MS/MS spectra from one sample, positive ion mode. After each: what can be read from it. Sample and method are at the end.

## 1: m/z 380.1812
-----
84.0810=5 = C5H10N+
86.0966=5 = C5H12N+
118.0865=7 = C5H12NO2+
120.0809=100 = C8H10N+
130.0655=8 = C9H8N+
166.0867=6 = C9H12NO2+
170.0421=5
187.1084=15 = C8H15N2O3+
189.1021=5 = C11H13N2O+
217.0978=5 = C12H13N2O2+
218.0818=11 = C12H12NO3+
233.1131=20 = C9H17N2O5+
235.1080=80 = C12H15N2O3+
263.1028=18 = C13H15N2O4+
283.1266=7
380.1794=42 = C18H26N3O6+ (precursor)
-----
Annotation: Tentatively Phe-Asp-Val, CC(C)C(NC(=O)C(CC(=O)O)NC(=O)C(N)Cc1ccccc1)C(=O)O or a related isomer (C18H25N3O6, [M+H]+). Confidence 0.61. Retention time: 128 s.
Chance of each structure for C18H25N3O6 [M+H]+: Phe-Asp-Val, CC(C)C(NC(=O)C(CC(=O)O)NC(=O)C(N)Cc1ccccc1)C(=O)O 0.61 | Asp-Phe-Val, CC(C)C(NC(=O)C(Cc1ccccc1)NC(=O)C(N)CC(=O)O)C(=O)O 0.06 | something else 0.33

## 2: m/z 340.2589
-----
84.0446=17 = C4H6NO+
86.0966=73 = C5H12N+
100.1121=13 = C6H14N+
120.0808=100 = C8H10N+
132.1019=55 = C6H14NO2+
156.0293=16
166.0865=15 = C9H12NO2+
181.0972=81 = C9H13N2O2+
209.0921=51
213.1964=13 = C12H25N2O+
230.0814=43
240.0658=48
248.0923=12
258.0765=40
276.0876=32
294.0983=26
322.2490=31 = C18H32N3O2+ loss of H2O
340.2591=55 = C18H34N3O3+ (precursor)
-----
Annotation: Ion formula probably C18H34N3O3+. A better scan would help confirm this. Confidence 0.50. Retention time: 128 s.
Chance of each structure for C18H33N3O3 [M+H]+: O=C1CCCCCNC(=O)CCCCCNC(=O)CCCCCN1 0.33 | something else 0.67

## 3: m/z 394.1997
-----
84.0812=5 = C5H10N+
86.0966=100 = C5H12N+
116.0705=9 = C5H10NO2+
120.0809=43 = C8H10N+
128.1073=10 = C7H14NO+
136.0759=9 = C8H10NO+
166.0865=34 = C9H12NO2+
175.0445=4
177.1015=4
195.1129=5 = C10H15N2O2+
201.1232=13 = C9H17N2O3+
203.1177=7 = C12H15N2O+
229.1189=22 = C10H17N2O4+
235.1079=42 = C12H15N2O3+
247.1296=4 = C10H19N2O5+
248.0731=5
281.1132=82 = C13H17N2O5+
394.2010=23 = C19H28N3O6+ (precursor)
-----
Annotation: Tentatively Leu-Asp-Phe, CC(C)CC(N)C(=O)NC(CC(=O)O)C(=O)NC(Cc1ccccc1)C(=O)O or a related isomer (C19H27N3O6, [M+H]+). Confidence 0.51. Retention time: 131 s.

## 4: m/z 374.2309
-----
84.0445=8 = C4H6NO+
84.0809=5 = C5H10N+
86.0966=100 = C5H12N+
114.0914=28 = C6H12NO+
128.1070=15 = C7H14NO+
130.0499=7 = C5H8NO3+
132.1020=49 = C6H14NO2+
197.1285=6 = C10H17N2O2+
198.1132=10 = C10H16NO3+
215.1388=10 = C10H19N2O3+
243.1340=10 = C11H19N2O4+
244.1177=9 = C11H18NO5+
257.1136=6 = C11H17N2O5+
261.1448=54 = C11H21N2O5+
293.1857=5 = C16H25N2O3+ loss of CH7NO3
311.1245=7
328.2242=7 = C16H30N3O4+ loss of CH2O2
374.2303=20 = C17H32N3O6+ (precursor)
-----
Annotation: C17H32N3O6+; most likely C17H31N3O6 as [M+H]+. No structure assigned. Class: Carboxylic acids and derivatives. Confidence 0.96. Retention time: 131 s.
Chance of each structure for C17H31N3O6 [M+H]+: CC(C)CC(N)C(=O)NC(CCC(=O)NC(CC(C)C)C(=O)O)C(=O)O (in silico) 0.09 | CCC(C)C(N)C(=O)NC(CCC(=O)NC(CC(C)C)C(=O)O)C(=O)O (in silico) 0.03 | something else 0.88

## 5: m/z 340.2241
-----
84.0810=25 = C5H10N+
86.0966=60 = C5H12N+
98.0964=18 = C6H12N+
120.0809=100 = C8H10N+
132.1020=34 = C6H14NO2+
166.0863=19 = C9H12NO2+
167.1545=74 = C10H19N2+
181.0971=39 = C9H13N2O2+
187.1077=14 = C8H15N2O3+
195.1494=41 = C11H19N2O+
209.0923=29 = C10H13N2O3+
223.1444=62 = C12H19N2O2+
230.0813=38
243.1704=23 = C12H23N2O3+ loss of C5H7NO
258.0763=22
276.0870=21
294.0979=14
340.2234=30 = C17H30N3O4+ (precursor)
-----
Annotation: C17H30N3O4+; most likely C17H29N3O4 as [M+H]+. No structure assigned. Confidence 0.82. Retention time: 131 s.

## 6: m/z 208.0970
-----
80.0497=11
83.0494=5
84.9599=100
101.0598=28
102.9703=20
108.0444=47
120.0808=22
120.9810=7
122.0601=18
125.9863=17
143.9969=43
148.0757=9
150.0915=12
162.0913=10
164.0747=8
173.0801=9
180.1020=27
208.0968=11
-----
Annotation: Reads as calcium adduct ion (CaC5H18N3O3+). Confidence 0.67. Retention time: 132 s.

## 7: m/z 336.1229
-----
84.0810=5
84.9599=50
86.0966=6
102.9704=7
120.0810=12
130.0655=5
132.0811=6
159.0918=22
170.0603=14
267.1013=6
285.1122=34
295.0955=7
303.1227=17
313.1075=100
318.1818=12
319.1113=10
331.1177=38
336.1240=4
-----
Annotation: By mass alone: 159.0918 C10H11N2+, 132.0811 C9H10N+, 120.0810 C8H10N+, 86.0966 C5H12N+, 84.0810 C5H10N+. Formula: undetermined. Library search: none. Retention time: 133 s.

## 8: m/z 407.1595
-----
84.0809=15 = C5H10N+
86.0966=30 = C5H12N+
116.0710=15 = C5H10NO2+
117.0704=30 = C9H9+
118.0652=78 = C8H8N+
120.0809=42 = C8H10N+
128.1071=46 = C7H14NO+
129.1023=17 = C6H13N2O+
141.0700=21 = C11H9+
156.0809=69 = C11H10N+
158.0970=56 = C11H12N+
174.0918=15 = C11H12NO+
185.0602=13 = C12H9O2+
188.0708=100 = C11H10NO2+
202.0861=64 = C12H12NO2+
203.0706=85 = C12H11O3+
206.0814=11 = C11H12NO3+
287.1973=23
-----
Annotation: Ion formula probably C23H23N2O5+. Another ion of the same compound would help confirm this. Confidence 0.73. Retention time: 138 s.

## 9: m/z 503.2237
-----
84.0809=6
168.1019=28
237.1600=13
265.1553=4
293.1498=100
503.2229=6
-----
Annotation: Tentative formulas, best first: C22H35N2O11+ (86% of fragment height). If right, neutral C22H34N2O11, [M+H]+. If C22H35N2O11+: fragments: 293.1498 C15H21N2O4+, 265.1553 C14H21N2O3+, 237.1600 C13H21N2O2+, 168.1019 C9H14NO2+, 84.0809 C5H10N+. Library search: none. Retention time: 138 s.

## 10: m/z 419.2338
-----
84.0810=9 = C5H10N+
86.0966=96 = C5H12N+
104.0532=6 = C4H10NS+
113.0711=5 = C5H9N2O+
116.0708=12 = C5H10NO2+
120.0809=24 = C8H10N+
129.1022=5 = C6H13N2O+
150.0585=21 = C5H12NO2S+
159.0767=9 = C6H11N2O3+
161.0747=6 = C6H13N2OS+
185.1651=100 = C10H21N2O+
188.0704=4 = C11H10NO2+
207.0800=30
213.1600=47 = C11H21N2O2+
270.1808=9 = C13H24N3O3+
313.1083=4
320.1647=7 = C13H26N3O4S+ loss of C5H9NO
396.1460=5
-----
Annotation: C18H35N4O5S+; most likely C18H34N4O5S as [M+H]+. No structure assigned. Confidence 0.85. Retention time: 139 s.

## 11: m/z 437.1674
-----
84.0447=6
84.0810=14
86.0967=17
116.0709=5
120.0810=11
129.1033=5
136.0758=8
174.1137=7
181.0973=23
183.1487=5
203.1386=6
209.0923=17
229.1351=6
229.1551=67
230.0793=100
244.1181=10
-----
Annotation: Tentative formulas, best first: C19H25N4O8+ (88% of fragment height). If right, neutral C19H24N4O8, [M+H]+. If C19H25N4O8+: main product ions: 244.1181 C11H18NO5+, 229.1551 C11H21N2O3+, 209.0923 C10H13N2O3+, 203.1386 C9H19N2O3+, 183.1487 C10H19N2O+, 181.0973 C9H13N2O2+, 136.0758 C8H10NO+, 129.1033 C6H13N2O+, 120.0810 C8H10N+, 116.0709 C5H10NO2+, 86.0967 C5H12N+, 84.0810 C5H10N+, 84.0447 C4H6NO+. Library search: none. Retention time: 140 s.

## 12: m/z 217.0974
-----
100.0394=100 = C4H6NO2+ (piece *C(=O)CNC(C)=O)
118.0652=46 = C8H8N+ (piece *c1c[nH]c2ccccc12)
130.0653=24 = C9H8N+ indolylmethyl (quinolinium)
157.0763=38 = C10H9N2+ loss of C2H4O2
158.0602=31 = C10H8NO+ (piece *CC(=O)c1c[nH]c2ccccc12)
171.0920=7 = C11H11N2+ loss of CH2O2
175.0867=70 = C10H11N2O+ loss of C2H2O
199.0872=7 = C12H11N2O+ loss of H2O
217.0969=8 = C12H13N2O2+ (precursor)
-----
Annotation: Likely N-Acetyl-beta-oxotryptamine, CC(=O)NCC(=O)c1c[nH]c2ccccc12 (C12H12N2O2, [M+H]+). Class: Indoles and derivatives. Confidence 0.71. Retention time: 147 s.
Chance of each structure for C12H12N2O2 [M+H]+: N-Acetyl-beta-oxotryptamine, CC(=O)NCC(=O)c1c[nH]c2ccccc12 0.71 | N-[(1S)-1-(1H-indol-3-yl)-2-oxoethyl]acetamide, CC(=O)NC(C=O)c1c[nH]c2ccccc12 0.04 | something else 0.25

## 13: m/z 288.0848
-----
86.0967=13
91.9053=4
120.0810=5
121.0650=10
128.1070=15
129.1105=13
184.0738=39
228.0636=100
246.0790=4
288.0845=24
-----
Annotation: Losses from the precursor: C2H4O2 to 228.0636. By mass alone: 128.1070 C7H14NO+, 121.0650 C8H9O+, 86.0967 C5H12N+. Tentative formulas, best first: C8H19NO8P+ (79% of fragment height). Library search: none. Retention time: 148 s.

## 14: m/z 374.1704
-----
86.0967=14 = C5H12N+
88.0394=6 = C3H6NO2+
116.0708=100 = C5H10NO2+
120.0810=21 = C8H10N+
128.1074=7 = C7H14NO+
132.1021=6 = C6H14NO2+
186.0915=4 = C12H12NO+
215.1396=5 = C10H19N2O3+
231.1131=16 = C13H15N2O2+
-----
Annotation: Tentatively O=C1CCC(C(=O)NC(Cc2ccccc2)C(=O)N2CCCC2C(=O)O)N1 or a related isomer (C19H23N3O5, [M+H]+). A better scan would help confirm this. Confidence 0.53. Retention time: 151 s.
Chance of each structure: O=C1CCC(C(=O)NC(Cc2ccccc2)C(=O)N2CCCC2C(=O)O)N1 as [M+H]+ 0.53 | Glu-Phe-Pro, NC(CCC(=O)O)C(=O)NC(Cc1ccccc1)C(=O)N1CCCC1C(=O)O as [M+H-H2O]+ 0.06 | something else 0.41

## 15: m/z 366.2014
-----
86.0966=30 = C5H12N+
87.0555=10 = C3H7N2O+
116.0706=5 = C5H10NO2+
120.0812=21 = C8H10N+
166.0863=15 = C9H12NO2+
173.1288=100 = C8H17N2O2+
201.1233=18 = C9H17N2O3+
366.2053=10 = C18H28N3O5+ (precursor)
-----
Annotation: Tentatively Ser-Leu-Phe, CC(C)CC(NC(=O)C(N)CO)C(=O)NC(Cc1ccccc1)C(=O)O or a related isomer (C18H27N3O5, [M+H]+). Class: Polypeptides. Confidence 0.53. Retention time: 154 s.
Chance of each structure for C18H27N3O5 [M+H]+: Ser-Leu-Phe, CC(C)CC(NC(=O)C(N)CO)C(=O)NC(Cc1ccccc1)C(=O)O 0.26 | Ser-Ile-Phe, CCC(C)C(NC(=O)C(N)CO)C(=O)NC(Cc1ccccc1)C(=O)O 0.07 | something else 0.67

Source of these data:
Source: Bacillus subtilis
Acquired on: Q Exactive
Preparation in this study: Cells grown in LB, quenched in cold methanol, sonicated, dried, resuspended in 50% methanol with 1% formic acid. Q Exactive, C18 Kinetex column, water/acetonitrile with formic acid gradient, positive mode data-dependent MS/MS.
Dataset: Bacillus-Fungus interaction IV
MassIVE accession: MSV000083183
